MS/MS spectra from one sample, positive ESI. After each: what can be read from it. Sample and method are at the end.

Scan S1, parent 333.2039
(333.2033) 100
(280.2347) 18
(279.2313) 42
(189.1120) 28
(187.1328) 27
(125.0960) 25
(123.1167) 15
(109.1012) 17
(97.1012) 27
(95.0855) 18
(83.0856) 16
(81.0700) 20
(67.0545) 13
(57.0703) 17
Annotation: Low-mass fragments fit 123.1167 C9H15+, 109.1012 C8H13+, 97.1012 C7H13+, 95.0855 C7H11+, 83.0856 C6H11+, 81.0700 C6H9+, 67.0545 C5H7+, 57.0703 C4H9+. RT = 302 s

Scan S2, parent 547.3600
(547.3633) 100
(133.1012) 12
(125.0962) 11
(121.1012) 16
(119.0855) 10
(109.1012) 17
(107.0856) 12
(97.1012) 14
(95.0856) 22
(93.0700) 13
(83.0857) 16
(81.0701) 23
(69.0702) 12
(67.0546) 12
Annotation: Tentative composition C30H52NaO7+. This ion alone may not settle the call. RT = 303 s.
Peak assignments: 67.0546 C5H7+; 69.0702 C5H9+; 81.0701 C6H9+; 83.0857 C6H11+; 93.0700 C7H9+; 95.0856 C7H11+; 97.1012 C7H13+; 107.0856 C8H11+; 109.1012 C8H13+; 119.0855 C9H11+; 125.0962 C8H13O+; 547.3633 precursor

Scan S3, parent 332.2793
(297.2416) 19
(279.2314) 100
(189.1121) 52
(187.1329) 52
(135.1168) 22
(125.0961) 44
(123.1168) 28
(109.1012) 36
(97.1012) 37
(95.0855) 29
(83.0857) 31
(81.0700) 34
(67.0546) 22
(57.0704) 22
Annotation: Tentatively the lipid FA 18:1;O2 (C18H34O4, [M+NH4]+). RT = 304 s.
Peak assignments: 57.0704 C4H9+; 67.0546 C5H7+; 81.0700 C6H9+; 83.0857 C6H11+; 95.0855 C7H11+; 97.1012 C7H13+; 109.1012 C8H13+; 123.1168 C9H15+; 125.0961 C8H13O+; 187.1329 C10H19O3+; 189.1121 C9H17O4+; 279.2314 C18H31O2+ loss of 2 H2O + NH3; 297.2416 C18H33O3+ loss of H2O + NH3

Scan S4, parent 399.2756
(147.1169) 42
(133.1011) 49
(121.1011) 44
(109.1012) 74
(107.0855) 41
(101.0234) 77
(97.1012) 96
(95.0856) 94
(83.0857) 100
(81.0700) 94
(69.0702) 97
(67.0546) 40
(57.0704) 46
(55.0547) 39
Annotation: Candidate ion formulas, none certain: C22H39O6+ (96% of fragment height). Low-mass fragments fit 147.1169 C11H15+, 109.1012 C8H13+, 107.0855 C8H11+, 101.0234 C4H5O3+, 97.1012 C7H13+, 95.0856 C7H11+, 83.0857 C6H11+, 81.0700 C6H9+, 69.0702 C5H9+, 67.0546 C5H7+, 57.0704 C4H9+, 55.0547 C4H7+. RT = 304 s

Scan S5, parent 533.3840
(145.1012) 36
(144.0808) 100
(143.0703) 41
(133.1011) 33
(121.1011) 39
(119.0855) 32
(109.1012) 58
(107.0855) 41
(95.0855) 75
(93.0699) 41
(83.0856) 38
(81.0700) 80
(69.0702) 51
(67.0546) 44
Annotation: Composition C32H53O6+; not identified further. RT = 304 s.
Peak assignments: 67.0546 C5H7+; 69.0702 C5H9+; 81.0700 C6H9+; 83.0856 C6H11+; 93.0699 C7H9+; 95.0855 C7H11+; 107.0855 C8H11+; 109.1012 C8H13+; 119.0855 C9H11+; 143.0703 C7H11O3+; 145.1012 C11H13+

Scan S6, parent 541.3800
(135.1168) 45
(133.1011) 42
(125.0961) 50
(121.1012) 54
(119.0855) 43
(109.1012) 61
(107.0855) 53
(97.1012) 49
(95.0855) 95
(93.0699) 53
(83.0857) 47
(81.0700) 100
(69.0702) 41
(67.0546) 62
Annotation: Low-mass fragments fit 119.0855 C9H11+, 109.1012 C8H13+, 107.0855 C8H11+, 97.1012 C7H13+, 95.0855 C7H11+, 93.0699 C7H9+, 83.0857 C6H11+, 81.0700 C6H9+, 69.0702 C5H9+, 67.0546 C5H7+. RT = 305 s

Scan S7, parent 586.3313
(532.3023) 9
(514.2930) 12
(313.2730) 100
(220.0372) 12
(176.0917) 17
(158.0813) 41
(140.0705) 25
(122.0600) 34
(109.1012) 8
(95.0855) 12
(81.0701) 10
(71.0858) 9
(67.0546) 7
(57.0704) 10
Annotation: Likely formula C26H52NO11P ([M+H]+, ion C26H53NO11P+). RT = 306 s.
Peak assignments: 57.0704 C4H9+; 67.0546 C5H7+; 71.0858 C5H11+; 81.0701 C6H9+; 95.0855 C7H11+; 109.1012 C8H13+; 122.0600 C7H8NO+; 140.0705 C7H10NO2+; 158.0813 C7H12NO3+; 176.0917 C7H14NO4+; 220.0372 C7H11NO5P+; 313.2730 C19H37O3+; 514.2930 C26H45NO7P+ loss of H8O4; 532.3023 C26H47NO8P+ loss of 3 H2O

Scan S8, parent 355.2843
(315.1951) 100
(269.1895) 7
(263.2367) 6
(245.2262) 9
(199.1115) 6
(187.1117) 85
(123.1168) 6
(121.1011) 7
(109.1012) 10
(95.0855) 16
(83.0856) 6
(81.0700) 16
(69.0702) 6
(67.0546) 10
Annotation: Composition C21H39O4+; not identified further. A better scan would help confirm this. RT = 306 s.
Peak assignments: 67.0546 C5H7+; 69.0702 C5H9+; 81.0700 C6H9+; 83.0856 C6H11+; 95.0855 C7H11+; 109.1012 C8H13+; 123.1168 C9H15+; 187.1117 C13H15O+; 245.2262 C18H29+; 263.2367 C18H31O+ loss of C3H8O3

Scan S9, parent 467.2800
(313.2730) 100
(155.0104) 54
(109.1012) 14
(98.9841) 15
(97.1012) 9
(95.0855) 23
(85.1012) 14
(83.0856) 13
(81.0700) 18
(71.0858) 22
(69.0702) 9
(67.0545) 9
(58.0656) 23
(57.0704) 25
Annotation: Tentative composition C22H44O8P+. RT = 307 s.
Peak assignments: 57.0704 C4H9+; 67.0545 C5H7+; 69.0702 C5H9+; 71.0858 C5H11+; 81.0700 C6H9+; 83.0856 C6H11+; 85.1012 C6H13+; 95.0855 C7H11+; 97.1012 C7H13+; 98.9841 H4O4P+; 109.1012 C8H13+; 155.0104 C3H8O5P+; 313.2730 C19H37O3+

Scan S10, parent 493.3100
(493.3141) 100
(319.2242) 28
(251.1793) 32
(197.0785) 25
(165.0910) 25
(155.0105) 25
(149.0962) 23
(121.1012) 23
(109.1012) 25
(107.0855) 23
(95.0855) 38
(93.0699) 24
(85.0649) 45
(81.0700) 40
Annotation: Candidate ion formulas, none certain: C26H46NaO7+ (96% of fragment height). Low-mass fragments fit 109.1012 C8H13+, 107.0855 C8H11+, 95.0855 C7H11+, 93.0699 C7H9+, 81.0700 C6H9+. RT = 307 s

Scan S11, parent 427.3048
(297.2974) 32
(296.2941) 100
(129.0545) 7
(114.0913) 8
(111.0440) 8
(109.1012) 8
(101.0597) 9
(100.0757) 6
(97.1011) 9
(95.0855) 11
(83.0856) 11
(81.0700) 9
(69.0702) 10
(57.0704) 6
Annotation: Low-mass fragments fit 109.1012 C8H13+, 97.1011 C7H13+, 95.0855 C7H11+, 83.0856 C6H11+, 81.0700 C6H9+, 69.0702 C5H9+, 57.0704 C4H9+. RT = 309 s

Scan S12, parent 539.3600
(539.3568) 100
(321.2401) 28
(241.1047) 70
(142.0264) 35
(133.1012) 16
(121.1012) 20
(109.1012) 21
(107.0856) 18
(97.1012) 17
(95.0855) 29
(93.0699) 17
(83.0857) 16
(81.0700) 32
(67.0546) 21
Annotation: Tentative composition C30H51O8+. A better scan would help confirm this. RT = 310 s.
Peak assignments: 67.0546 C5H7+; 81.0700 C6H9+; 83.0857 C6H11+; 93.0699 C7H9+; 95.0855 C7H11+; 97.1012 C7H13+; 107.0856 C8H11+; 109.1012 C8H13+; 142.0264 C6H6O4+•; 539.3568 precursor

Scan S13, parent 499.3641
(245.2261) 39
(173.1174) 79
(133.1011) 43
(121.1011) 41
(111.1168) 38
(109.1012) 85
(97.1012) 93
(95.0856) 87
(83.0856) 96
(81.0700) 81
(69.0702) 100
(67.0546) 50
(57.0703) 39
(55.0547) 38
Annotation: Tentative composition C28H51O7+. A better scan would help confirm this. RT = 311 s.
Peak assignments: 55.0547 C4H7+; 57.0703 C4H9+; 67.0546 C5H7+; 69.0702 C5H9+; 81.0700 C6H9+; 83.0856 C6H11+; 95.0856 C7H11+; 97.1012 C7H13+; 109.1012 C8H13+; 111.1168 C8H15+; 173.1174 C9H17O3+; 245.2261 C18H29+

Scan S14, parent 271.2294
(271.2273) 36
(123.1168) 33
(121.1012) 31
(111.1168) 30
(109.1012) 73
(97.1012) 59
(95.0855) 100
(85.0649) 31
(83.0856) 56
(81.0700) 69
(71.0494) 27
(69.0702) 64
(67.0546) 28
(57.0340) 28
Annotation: Low-mass fragments fit 69.0702 C5H9+, 67.0546 C5H7+, 57.0340 C3H5O+. RT = 311 s

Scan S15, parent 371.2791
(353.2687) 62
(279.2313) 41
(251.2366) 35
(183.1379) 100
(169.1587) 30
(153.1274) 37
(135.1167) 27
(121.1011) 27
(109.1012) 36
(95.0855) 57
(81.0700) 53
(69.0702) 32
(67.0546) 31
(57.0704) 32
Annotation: Tentatively the lipid MG 18:2;O (C21H38O5, [M+H]+). RT = 314 s.
Peak assignments: 57.0704 C4H9+; 67.0546 C5H7+; 69.0702 C5H9+; 81.0700 C6H9+; 95.0855 C7H11+; 109.1012 C8H13+; 153.1274 C10H17O+; 169.1587 C11H21O+; 183.1379 C11H19O2+; 251.2366 C17H31O+; 279.2313 C18H31O2+ loss of C3H8O3; 353.2687 C21H37O4+ loss of H2O

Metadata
Organism or sample type: Homo sapiens
Mass spectrometer: Q Exactive
Study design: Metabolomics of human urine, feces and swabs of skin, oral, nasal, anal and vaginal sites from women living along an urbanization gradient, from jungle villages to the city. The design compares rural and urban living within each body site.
Extract: ethanol-water (9:1)
Method: C18 positive ESI, Q Exactive
Clinical group: healthy
Material: feces
Data set: Amerindians UrbanizationGradient
Tags: feces, urine, skin, urban
